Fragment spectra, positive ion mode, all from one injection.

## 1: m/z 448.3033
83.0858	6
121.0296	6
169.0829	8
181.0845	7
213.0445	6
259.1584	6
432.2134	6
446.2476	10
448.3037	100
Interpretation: Tentative composition C26H42NO5+. This scan alone may not settle the call. tR 279 s.

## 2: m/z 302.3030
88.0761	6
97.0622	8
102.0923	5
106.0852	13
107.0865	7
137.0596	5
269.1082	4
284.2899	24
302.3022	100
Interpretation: Low-mass fragments fit 106.0852 C4H12NO2+, 102.0923 C5H12NO+, 88.0761 C4H10NO+. No confident formula. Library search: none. tR 349 s.

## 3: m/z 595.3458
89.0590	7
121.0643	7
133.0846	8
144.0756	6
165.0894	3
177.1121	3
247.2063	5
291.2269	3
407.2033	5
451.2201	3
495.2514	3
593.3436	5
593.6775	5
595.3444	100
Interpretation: Low-mass fragments fit 144.0756 C5H10N3O2+, 89.0590 C4H9O2+. Commonly read as 89.0590 (polyethylene glycol unit), though other structures fit. No confident formula. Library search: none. tR 403 s.

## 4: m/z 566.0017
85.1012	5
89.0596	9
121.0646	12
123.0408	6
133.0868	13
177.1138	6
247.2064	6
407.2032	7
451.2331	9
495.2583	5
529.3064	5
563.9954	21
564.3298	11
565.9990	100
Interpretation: Low-mass fragments fit 89.0596 C4H9O2+, 85.1012 C6H13+. Commonly read as 89.0596 (polyethylene glycol unit), though other structures fit. No confident formula. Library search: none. tR 404 s.

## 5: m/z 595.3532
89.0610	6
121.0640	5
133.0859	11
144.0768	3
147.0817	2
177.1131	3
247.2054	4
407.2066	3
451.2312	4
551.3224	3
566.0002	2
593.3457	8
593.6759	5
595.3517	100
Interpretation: Low-mass fragments fit 89.0610 C4H9O2+. Commonly read as 89.0610 (polyethylene glycol unit), though other structures fit. No confident formula. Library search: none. tR 405 s.

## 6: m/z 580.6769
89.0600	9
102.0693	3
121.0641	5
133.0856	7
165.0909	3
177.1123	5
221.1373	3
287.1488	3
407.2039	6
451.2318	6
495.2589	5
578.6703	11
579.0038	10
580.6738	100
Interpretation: Low-mass fragments fit 89.0600 C4H9O2+. Commonly read as 89.0600 (polyethylene glycol unit), though other structures fit. No confident formula. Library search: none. tR 405 s.

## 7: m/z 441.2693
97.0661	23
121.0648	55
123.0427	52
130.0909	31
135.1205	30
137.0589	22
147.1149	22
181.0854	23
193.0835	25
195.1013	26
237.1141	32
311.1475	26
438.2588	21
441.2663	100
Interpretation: Low-mass fragments fit 97.0661 C6H9O+. No confident formula. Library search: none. tR 415 s.

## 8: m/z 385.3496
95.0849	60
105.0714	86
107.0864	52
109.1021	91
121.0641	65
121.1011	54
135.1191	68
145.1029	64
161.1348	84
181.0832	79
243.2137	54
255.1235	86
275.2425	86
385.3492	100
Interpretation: Tentative composition C27H45O+. tR 424 s.

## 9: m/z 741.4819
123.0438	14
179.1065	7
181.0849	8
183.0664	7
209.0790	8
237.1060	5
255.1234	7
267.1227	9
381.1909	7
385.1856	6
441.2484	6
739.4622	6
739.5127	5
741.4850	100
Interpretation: No confident formula. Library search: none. tR 433 s.

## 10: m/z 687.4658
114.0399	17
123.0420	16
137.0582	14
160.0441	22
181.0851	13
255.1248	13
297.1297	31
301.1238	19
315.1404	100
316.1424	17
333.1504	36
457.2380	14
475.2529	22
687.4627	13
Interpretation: No confident formula. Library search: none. tR 495 s.

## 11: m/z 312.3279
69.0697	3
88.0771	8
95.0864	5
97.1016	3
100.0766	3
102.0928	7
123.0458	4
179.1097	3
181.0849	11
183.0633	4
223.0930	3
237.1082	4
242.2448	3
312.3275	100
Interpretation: Tentative composition C20H42NO+. This scan alone may not settle the call. tR 538 s.

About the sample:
Species: Ceratotherium simum simum
MS platform: maXis
Preparation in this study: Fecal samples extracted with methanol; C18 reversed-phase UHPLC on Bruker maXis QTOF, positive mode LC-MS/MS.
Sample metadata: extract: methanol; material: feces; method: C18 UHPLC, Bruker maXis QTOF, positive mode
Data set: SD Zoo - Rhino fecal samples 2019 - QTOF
